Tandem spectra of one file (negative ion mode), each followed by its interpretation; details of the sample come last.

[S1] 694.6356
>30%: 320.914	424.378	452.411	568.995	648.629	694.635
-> The ion is C43H84NO5-. RT = 1150 s Collision energy 30.

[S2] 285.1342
>30%: 59.014 [C2H3O2-]	121.030 [C7H5O2- loss of C7H16O4]
5-30%: 51.901	55.067	115.063	277.762
-> Tentative composition C14H21O6-. Confidence 0.72. The spectrum may be mixed. RT = 1150 s Collision energy 30.

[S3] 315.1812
>30%: 59.014 [C2H3O2-]
5-30%: 57.034 [C3H5O-]	85.987	239.008	288.262	315.181 [precursor]
-> Tentative composition C16H27O6-. Confidence 0.88. The spectrum may be mixed. RT = 1150 s Collision energy 30.

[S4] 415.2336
>30%: 59.014 [C2H3O2-]	87.009 [C3H3O3-]
5-30%: 127.835	143.072 [C7H11O3-]	306.967
-> Tentative composition C21H35O8-. Confidence 0.72. The spectrum may be mixed. RT = 1150 s Collision energy 30.

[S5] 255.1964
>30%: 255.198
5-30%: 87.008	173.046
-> Tentative composition C15H27O3-. The spectrum may be mixed. RT = 1151 s Collision energy 30.

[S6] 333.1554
>30%: 59.014 [C2H3O2-]	87.009 [C3H3O3-]
5-30%: 113.061 [C6H9O2-]	297.952
-> Tentative composition C15H25O8-. Confidence 0.90. RT = 1151 s Collision energy 30.

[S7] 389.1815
>30%: 59.014 [C2H3O2-]
-> Tentative composition C18H29O9-. Confidence 0.65. The spectrum may be mixed. RT = 1151 s Collision energy 30.

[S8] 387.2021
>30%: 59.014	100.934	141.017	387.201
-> Tentative composition C19H31O8-. A better scan would help confirm this. The spectrum may be mixed. RT = 1151 s Collision energy 30.

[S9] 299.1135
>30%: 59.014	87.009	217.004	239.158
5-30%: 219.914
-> Tentative composition C14H19O7-. The spectrum may be mixed. RT = 1151 s Collision energy 30.

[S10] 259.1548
>30%: 59.014 [C2H3O2-]	87.009 [C3H3O3- loss of C10H20O2]	259.152
5-30%: 186.983	252.310
-> Likely formula C13H24O5 ([M-H]-, ion C13H23O5-). Confidence 0.74. The spectrum may be mixed. RT = 1151 s Collision energy 30.

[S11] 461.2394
>30%: 59.014 [C2H3O2-]
5-30%: 58.903	87.009 [C3H3O3-]	91.129	99.045 [C5H7O2-]	100.013
-> The ion is C22H37O10-. A better scan would help confirm this. Confidence 0.98. The spectrum may be mixed. RT = 1152 s Collision energy 30.

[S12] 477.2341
>30%: 59.014 [C2H3O2-]	97.066 [C6H9O-]	113.061 [C6H9O2-]	300.051
5-30%: 52.937
-> Tentative composition C22H37O11-. A better scan would help confirm this. Confidence 0.88. RT = 1152 s Collision energy 30.

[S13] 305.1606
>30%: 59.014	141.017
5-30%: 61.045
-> The ion is C14H25O7-. Another ion of the same compound would help confirm this. Some main peaks are unassigned, so the spectrum may be mixed. RT = 1152 s Collision energy 30.

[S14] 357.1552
>30%: 50.062	59.014 [C2H3O2-]	143.071 [C7H11O3-]	143.860	347.192
-> Tentative composition C17H25O8-. Confidence 0.68. The spectrum may be mixed. RT = 1152 s Collision energy 30.

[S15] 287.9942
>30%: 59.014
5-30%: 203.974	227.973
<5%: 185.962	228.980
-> Ranked ion formulas (unconfirmed): C8H8N3O5P2- (91% of fragment height); C6H11NO8PS- (86% of fragment height). If right, neutral C8H9N3O5P2, [M-H]-. Assuming C8H8N3O5P2-: peaks explained: 227.973 C6H4N3O3P2-, 203.974 C4H4N3O3P2-, 59.014 C2H3O2-. Mass differences fit C2H4O2 to 227.973. RT = 1152 s Collision energy 30.

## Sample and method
Source: Caenorhabditis elegans
Mass spectrometer: Thermo Orbitrap ID-X Tribrid
Study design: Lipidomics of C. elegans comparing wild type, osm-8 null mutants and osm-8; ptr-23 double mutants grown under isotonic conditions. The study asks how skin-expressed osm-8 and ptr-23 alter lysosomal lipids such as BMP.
This injection: medium: NGM plates with OP50, 51 mM NaCl; genotype: wild type; material: whole worms (day 1 adults); time: day 1 adult; method: negative mode lipidomics, C18
Dataset: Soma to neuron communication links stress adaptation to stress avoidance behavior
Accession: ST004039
